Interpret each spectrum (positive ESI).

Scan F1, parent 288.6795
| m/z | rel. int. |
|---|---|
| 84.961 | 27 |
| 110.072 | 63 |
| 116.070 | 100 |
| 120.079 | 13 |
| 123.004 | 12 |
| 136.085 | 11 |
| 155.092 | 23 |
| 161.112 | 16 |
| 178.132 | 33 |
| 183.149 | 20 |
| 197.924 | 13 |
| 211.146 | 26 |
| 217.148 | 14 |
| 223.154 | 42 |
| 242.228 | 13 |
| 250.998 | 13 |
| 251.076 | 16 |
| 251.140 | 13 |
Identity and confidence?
No annotation. Retention 4.8 min.

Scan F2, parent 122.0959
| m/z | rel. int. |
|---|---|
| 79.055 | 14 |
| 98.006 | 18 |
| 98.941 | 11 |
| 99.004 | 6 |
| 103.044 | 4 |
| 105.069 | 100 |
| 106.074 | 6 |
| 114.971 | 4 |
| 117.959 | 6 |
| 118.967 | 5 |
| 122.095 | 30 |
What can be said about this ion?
The ion is C8H12N+. Class: Benzene and substituted derivatives. A better scan would help confirm this. Retention 6.2 min.
Annotated peaks: 79.055: C6H7+ (C2H5N lost) | 105.069: C8H9+ (NH3 lost) | 122.095: C8H12N+ precursor

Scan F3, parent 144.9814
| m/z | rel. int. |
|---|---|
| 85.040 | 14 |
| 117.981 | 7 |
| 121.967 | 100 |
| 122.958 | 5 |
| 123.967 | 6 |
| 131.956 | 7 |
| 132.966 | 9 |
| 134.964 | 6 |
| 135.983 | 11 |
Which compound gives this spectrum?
Tentative composition C2H7ClO3P+. A better scan would help confirm this. Much of the strong signal is not assigned to this ion. Retention 7.9 min.

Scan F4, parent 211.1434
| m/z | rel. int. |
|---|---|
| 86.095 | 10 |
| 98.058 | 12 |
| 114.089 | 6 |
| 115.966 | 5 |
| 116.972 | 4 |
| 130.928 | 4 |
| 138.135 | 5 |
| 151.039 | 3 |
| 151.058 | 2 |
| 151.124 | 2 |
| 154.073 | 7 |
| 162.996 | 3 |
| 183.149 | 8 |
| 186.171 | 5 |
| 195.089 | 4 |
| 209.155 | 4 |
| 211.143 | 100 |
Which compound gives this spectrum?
C11H19N2O2+; most likely C11H18N2O2 as [M+H]+. No structure assigned. Retention 8.0 min.
Structure candidates for C11H18N2O2 [M+H]+, most likely first: 0.39 Cyclo(proline-leucine), CC(C)CC1NC(=O)C2CCCN2C1=O | 0.05 CCCCC1NC(=O)C2CCCN2C1=O | 0.56 something else
Annotated peaks: 86.095: C5H12N+ (C6H7NO2 lost) | 98.058: C5H8NO+ (C6H11NO lost) | 114.089: C6H12NO+ (C5H7NO lost) | 183.149: C10H19N2O+ (CO lost) | 211.143: C11H19N2O2+ precursor

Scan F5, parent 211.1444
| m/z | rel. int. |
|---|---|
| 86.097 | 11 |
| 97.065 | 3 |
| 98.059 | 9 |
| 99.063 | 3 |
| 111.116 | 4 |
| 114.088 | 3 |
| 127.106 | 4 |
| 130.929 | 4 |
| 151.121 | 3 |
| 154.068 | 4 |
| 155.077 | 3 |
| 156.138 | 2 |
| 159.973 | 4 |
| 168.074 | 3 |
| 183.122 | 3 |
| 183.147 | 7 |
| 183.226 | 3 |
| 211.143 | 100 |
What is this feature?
Tentatively Cyclo(proline-leucine), CC(C)CC1NC(=O)C2CCCN2C1=O or a related isomer (C11H18N2O2, [M+H]+). Class: Carboxylic acids and derivatives. Retention 6.9 min.
Structure candidates for C11H18N2O2 [M+H]+, most likely first: 0.39 Cyclo(proline-leucine), CC(C)CC1NC(=O)C2CCCN2C1=O | 0.05 CCCCC1NC(=O)C2CCCN2C1=O | 0.56 something else
Annotated peaks: 86.097: C5H12N+ (C6H7NO2 lost) | 97.065: C6H9O+ (C5H10N2O lost) | 98.059: C5H8NO+ (C6H11NO lost) | 111.116: C8H15+ (C3H4N2O2 lost) | 151.121: C9H15N2+ (C2H4O2 lost) | 156.138: C9H18NO+ (C2HNO lost) | 183.147: C10H19N2O+ (CO lost) | 211.143: C11H19N2O2+ precursor

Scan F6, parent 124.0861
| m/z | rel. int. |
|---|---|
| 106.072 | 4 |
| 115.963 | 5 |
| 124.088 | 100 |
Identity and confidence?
The ion is C6H10N3+. A better scan would help confirm this. Retention 7.9 min.

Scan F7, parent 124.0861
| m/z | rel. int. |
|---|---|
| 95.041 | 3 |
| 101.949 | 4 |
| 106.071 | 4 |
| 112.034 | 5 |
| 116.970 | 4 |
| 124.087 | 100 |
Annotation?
The ion is C6H10N3+. A better scan would help confirm this. Retention 6.8 min.

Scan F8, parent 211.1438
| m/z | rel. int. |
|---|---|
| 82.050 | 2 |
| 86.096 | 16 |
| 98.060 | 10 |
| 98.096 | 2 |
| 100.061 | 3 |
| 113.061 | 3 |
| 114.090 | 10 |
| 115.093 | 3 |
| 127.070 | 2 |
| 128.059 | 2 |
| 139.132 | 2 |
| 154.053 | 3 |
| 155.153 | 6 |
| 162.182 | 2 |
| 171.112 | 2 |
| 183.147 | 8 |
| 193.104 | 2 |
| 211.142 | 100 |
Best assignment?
Tentatively Cyclo(proline-leucine), CC(C)CC1NC(=O)C2CCCN2C1=O or a related isomer (C11H18N2O2, [M+H]+). Retention 5.8 min.
Structure candidates for C11H18N2O2 [M+H]+, most likely first: 0.39 Cyclo(proline-leucine), CC(C)CC1NC(=O)C2CCCN2C1=O | 0.17 CCCCC1NC(=O)C2CCCN2C1=O | 0.44 something else
Annotated peaks: 86.096: C5H12N+ (C6H7NO2 lost) | 98.060: C5H8NO+ (C6H11NO lost) | 98.096: C6H12N+ (C5H7NO2 lost) | 114.090: C6H12NO+ (C5H7NO lost) | 155.153: C9H19N2+ (C2O2 lost) | 171.112: C8H15N2O2+ (C3H4 lost) | 183.147: C10H19N2O+ (CO lost) | 211.142: C11H19N2O2+ precursor

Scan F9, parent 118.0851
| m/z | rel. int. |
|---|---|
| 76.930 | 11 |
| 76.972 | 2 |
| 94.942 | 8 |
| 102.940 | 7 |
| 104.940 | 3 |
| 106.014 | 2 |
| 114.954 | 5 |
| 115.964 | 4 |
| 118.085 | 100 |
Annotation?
Tentative composition C5H12NO2+. Retention 6.4 min.

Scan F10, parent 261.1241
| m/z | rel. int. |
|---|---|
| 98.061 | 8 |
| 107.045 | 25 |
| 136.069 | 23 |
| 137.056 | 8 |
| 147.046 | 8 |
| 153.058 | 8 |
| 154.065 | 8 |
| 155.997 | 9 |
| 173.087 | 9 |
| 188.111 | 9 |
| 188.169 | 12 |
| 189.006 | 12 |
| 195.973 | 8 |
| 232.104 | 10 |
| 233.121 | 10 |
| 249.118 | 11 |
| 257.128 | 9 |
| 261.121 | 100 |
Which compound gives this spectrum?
Tentative composition C14H17N2O3+. Retention 4.7 min.

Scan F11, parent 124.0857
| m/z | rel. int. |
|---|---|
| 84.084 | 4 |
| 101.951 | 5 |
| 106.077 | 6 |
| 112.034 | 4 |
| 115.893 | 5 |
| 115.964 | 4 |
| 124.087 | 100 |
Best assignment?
The ion is C6H10N3+. A better scan would help confirm this. Retention 6.2 min.

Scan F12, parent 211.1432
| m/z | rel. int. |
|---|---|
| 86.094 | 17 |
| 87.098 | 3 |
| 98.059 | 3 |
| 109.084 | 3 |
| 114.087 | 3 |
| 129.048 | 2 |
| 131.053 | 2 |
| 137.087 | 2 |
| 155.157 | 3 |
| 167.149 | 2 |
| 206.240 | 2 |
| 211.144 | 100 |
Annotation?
C11H19N2O2+; most likely C11H18N2O2 as [M+H]+. No structure assigned. Retention 7.5 min.

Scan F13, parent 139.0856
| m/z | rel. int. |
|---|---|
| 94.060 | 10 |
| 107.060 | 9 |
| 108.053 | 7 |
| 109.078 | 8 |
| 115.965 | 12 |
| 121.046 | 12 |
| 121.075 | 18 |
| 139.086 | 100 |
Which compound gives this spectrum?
The ion is C7H11N2O+. A better scan would help confirm this. Retention 5.0 min.

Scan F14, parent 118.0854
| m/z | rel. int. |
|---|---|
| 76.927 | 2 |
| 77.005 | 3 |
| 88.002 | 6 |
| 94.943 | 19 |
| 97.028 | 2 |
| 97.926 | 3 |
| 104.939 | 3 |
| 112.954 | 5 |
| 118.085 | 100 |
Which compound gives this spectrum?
Tentative composition C5H12NO2+. A better scan would help confirm this. Retention 5.9 min.

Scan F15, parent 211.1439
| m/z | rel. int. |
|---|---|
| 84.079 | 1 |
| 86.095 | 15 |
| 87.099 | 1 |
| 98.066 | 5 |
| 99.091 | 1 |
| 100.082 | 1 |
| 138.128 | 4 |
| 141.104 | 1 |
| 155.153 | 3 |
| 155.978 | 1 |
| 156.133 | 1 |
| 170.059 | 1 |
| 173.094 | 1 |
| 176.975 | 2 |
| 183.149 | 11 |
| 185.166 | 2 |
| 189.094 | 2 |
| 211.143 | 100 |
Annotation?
Tentative composition C11H19N2O2+. Class: Carboxylic acids and derivatives. Retention 4.8 min.
Structure candidates for C11H18N2O2 [M+H]+, most likely first: 0.11 Cyclo(proline-leucine), CC(C)CC1NC(=O)C2CCCN2C1=O | 0.89 something else
Annotated peaks: 86.095: C5H12N+ (C6H7NO2 lost) | 99.091: C5H11N2+ (C6H8O2 lost) | 138.128: C9H16N+ (C2H3NO2 lost) | 155.153: C9H19N2+ (C2O2 lost) | 183.149: C10H19N2O+ (CO lost) | 211.143: C11H19N2O2+ precursor

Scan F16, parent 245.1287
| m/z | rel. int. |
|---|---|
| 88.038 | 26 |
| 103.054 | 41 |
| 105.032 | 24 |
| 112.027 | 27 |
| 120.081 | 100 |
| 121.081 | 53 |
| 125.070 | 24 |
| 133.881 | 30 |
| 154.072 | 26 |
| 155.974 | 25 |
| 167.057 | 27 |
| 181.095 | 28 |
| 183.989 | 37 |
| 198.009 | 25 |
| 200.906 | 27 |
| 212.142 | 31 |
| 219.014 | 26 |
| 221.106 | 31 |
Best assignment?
Small ions: 88.038 C3H6NO2+. Retention 5.2 min.

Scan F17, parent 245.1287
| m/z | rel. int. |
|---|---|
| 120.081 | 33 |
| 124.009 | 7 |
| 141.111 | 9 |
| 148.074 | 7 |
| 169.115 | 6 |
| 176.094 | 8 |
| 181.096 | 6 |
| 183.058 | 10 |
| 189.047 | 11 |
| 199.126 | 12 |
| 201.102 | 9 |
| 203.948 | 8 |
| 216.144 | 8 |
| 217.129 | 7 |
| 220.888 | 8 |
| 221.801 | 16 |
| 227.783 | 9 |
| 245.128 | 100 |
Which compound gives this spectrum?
C14H17N2O2+; most likely C14H16N2O2 as [M+H]+. No structure assigned. Retention 4.1 min.

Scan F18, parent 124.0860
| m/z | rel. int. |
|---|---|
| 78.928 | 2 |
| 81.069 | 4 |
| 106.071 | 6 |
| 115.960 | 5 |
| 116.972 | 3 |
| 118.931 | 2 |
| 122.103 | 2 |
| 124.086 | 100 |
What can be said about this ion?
The ion is C6H10N3+. A better scan would help confirm this. Retention 7.3 min.

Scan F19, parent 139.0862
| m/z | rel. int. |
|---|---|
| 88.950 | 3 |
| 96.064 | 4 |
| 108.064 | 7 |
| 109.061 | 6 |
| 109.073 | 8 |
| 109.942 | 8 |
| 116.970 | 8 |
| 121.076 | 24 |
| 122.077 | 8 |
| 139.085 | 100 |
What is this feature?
Tentative composition C7H11N2O+. A better scan would help confirm this. Retention 4.5 min.

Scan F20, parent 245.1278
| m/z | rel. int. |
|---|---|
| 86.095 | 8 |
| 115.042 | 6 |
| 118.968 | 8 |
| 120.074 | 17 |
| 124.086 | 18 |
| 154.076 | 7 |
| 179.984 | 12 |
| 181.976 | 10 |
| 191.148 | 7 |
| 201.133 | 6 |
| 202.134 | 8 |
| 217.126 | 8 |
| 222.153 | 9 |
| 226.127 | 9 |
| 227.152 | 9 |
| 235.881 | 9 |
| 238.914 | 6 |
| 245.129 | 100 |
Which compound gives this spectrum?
Tentative composition C14H17N2O2+. A better scan would help confirm this. Retention 5.8 min.

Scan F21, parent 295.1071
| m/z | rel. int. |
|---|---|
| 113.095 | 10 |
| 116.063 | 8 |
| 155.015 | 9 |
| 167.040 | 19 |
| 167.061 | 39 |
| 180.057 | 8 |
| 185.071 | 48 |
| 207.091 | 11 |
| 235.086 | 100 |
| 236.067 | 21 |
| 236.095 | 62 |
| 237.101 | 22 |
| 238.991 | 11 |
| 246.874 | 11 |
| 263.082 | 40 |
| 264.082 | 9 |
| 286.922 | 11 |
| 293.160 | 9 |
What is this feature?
Tentative composition C17H15N2O3+. Retention 4.1 min.
Annotated peaks: 167.061: C11H7N2+ (C6H8O3 lost) | 185.071: C11H9N2O+ (C6H6O2 lost) | 207.091: C14H11N2+ (C3H4O3 lost) | 235.086: C15H11N2O+ (C2H4O2 lost) | 236.067: C15H10NO2+ (C2H5NO lost) | 263.082: C16H11N2O2+ (CH4O lost)

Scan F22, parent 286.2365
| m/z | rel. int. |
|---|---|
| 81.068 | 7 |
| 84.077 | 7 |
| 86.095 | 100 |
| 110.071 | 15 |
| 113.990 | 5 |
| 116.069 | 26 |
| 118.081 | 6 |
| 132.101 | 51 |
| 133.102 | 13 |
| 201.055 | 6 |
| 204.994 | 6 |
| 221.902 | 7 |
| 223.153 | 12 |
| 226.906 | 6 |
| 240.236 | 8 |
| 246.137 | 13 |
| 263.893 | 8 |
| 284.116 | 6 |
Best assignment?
C16H32NO3+; most likely C16H31NO3 as [M+H]+. No structure assigned. Retention 4.6 min.
Structure candidates for C16H31NO3 [M+H]+, most likely first: 0.30 Leu-C10:0, CCCCCCCCCC(=O)NC(CC(C)C)C(=O)O | 0.09 2-(decanoylamino)hexanoic acid, CCCCCCCCCC(=O)NC(CCCC)C(=O)O | 0.05 2-(decanoylamino)-3-methylpentanoic acid, CCCCCCCCCC(=O)NC(C(=O)O)C(C)CC (in silico) | 0.56 something else
Annotated peaks: 81.068: C6H9+ | 86.095: C5H12N+ | 116.069: C5H10NO2+ (C11H22O lost) | 132.101: C6H14NO2+ (C10H18O lost)

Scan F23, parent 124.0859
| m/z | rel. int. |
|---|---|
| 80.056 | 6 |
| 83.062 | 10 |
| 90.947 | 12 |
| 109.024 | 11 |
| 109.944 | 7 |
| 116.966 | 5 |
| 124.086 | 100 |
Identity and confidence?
The ion is C6H10N3+. A better scan would help confirm this. Retention 5.6 min.

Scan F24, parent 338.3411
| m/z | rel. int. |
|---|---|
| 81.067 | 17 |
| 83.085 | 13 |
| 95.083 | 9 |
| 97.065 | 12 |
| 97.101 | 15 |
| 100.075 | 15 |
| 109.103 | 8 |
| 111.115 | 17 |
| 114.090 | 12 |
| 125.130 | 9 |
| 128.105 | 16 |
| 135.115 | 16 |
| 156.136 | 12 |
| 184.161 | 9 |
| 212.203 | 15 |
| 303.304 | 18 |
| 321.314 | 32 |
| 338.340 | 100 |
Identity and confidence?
The ion is C22H44NO+. Retention 7.8 min.
Annotated peaks: 83.085: C6H11+ | 97.065: C6H9O+ | 97.101: C7H13+ | 100.075: C5H10NO+ | 111.115: C8H15+ | 114.090: C6H12NO+ | 128.105: C7H14NO+ | 135.115: C10H15+ | 156.136: C9H18NO+ (C13H26 lost) | 303.304: C22H39+ (H2O + NH3 lost) | 321.314: C22H41O+ (NH3 lost) | 338.340: C22H44NO+ precursor

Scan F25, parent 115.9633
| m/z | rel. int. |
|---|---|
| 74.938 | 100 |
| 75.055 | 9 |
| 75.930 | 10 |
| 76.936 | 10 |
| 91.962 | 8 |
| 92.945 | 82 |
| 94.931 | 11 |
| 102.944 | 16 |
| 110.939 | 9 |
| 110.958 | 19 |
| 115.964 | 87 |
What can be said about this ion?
Likely inorganic or metal-containing ion. Retention 6.9 min.

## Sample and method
Source: Escherichia coli
MS platform: maXis 4G
Sample metadata: medium: tryptic soy broth; material: culture supernatant; extract: solid-phase extraction, methanol eluate
Data set: AMG Bloom Attack
Repository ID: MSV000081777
